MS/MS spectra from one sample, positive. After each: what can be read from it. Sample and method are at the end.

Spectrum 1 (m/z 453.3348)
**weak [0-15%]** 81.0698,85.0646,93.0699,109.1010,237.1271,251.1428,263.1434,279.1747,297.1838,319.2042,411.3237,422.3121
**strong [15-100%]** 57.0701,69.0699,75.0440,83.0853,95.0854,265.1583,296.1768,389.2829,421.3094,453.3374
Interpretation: Tentative composition C30H45O3+. It comes off at 547 s.
Peak assignments: 453.3374 C30H45O3+ (precursor); 421.3094 C29H41O2+ (CH4O lost); 411.3237 C28H43O2+ (C2H2O lost); 389.2829 C28H37O+ (C2H8O2 lost); 297.1838 C20H25O2+ (C10H20O lost); 296.1768 C20H24O2+•; 279.1747 C20H23O+ (C10H22O2 lost); 265.1583 C19H21O+ (C11H24O2 lost); 251.1428 C18H19O+; 237.1271 C17H17O+; 109.1010 C8H13+; 95.0854 C7H11+; 93.0699 C7H9+; 85.0646 C5H9O+; 83.0853 C6H11+; 81.0698 C6H9+; 75.0440 C3H7O2+; 69.0699 C5H9+; 57.0701 C4H9+

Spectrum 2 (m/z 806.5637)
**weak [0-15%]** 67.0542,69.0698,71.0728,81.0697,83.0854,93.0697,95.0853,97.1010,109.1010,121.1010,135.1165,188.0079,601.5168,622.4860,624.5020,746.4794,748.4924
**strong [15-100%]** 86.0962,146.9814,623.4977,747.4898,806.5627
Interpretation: Likely formula C44H82NO8P ([M+Na]+, ion C44H82NNaO8P+). It comes off at 547 s.
Peak assignments: 806.5627 C44H82NNaO8P+ (precursor); 747.4898 C41H73NaO8P+ (C3H9N lost); 188.0079 C4H8NNaO4P+; 146.9814 C2H5NaO4P+; 109.1010 C8H13+; 95.0853 C7H11+; 86.0962 C5H12N+; 83.0854 C6H11+; 81.0697 C6H9+; 69.0698 C5H9+; 67.0542 C5H7+

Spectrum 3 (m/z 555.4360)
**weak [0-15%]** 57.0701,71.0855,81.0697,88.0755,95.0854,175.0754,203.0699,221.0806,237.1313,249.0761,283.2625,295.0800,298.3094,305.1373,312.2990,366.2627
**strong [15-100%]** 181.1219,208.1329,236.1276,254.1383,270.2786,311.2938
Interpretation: Formula candidates: C31H59N2O6+ 0.83. The first would be C31H55NO6 as [M+NH4]+. Assuming C31H59N2O6+: fragment formulas: 366.2627 C21H36NO4+, 311.2938 C20H39O2+, 298.3094 C19H40NO+, 283.2625 C18H35O2+, 270.2786 C17H36NO+, 254.1383 C13H20NO4+, 236.1276 C13H18NO3+, 221.0806 C12H13O4+, 208.1329 C12H18NO2+, 181.1219 C11H17O2+, 71.0855 C5H11+, 57.0701 C4H9+. It comes off at 547 s.

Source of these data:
Source: Alternaria
Mass spectrometer: Q Exactive
Preparation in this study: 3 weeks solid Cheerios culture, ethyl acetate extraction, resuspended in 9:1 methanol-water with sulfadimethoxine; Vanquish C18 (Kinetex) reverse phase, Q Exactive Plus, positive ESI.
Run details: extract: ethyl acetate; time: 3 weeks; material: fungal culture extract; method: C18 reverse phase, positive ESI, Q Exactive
Study: Chemical and Genetic Fungal Diversity
Accession: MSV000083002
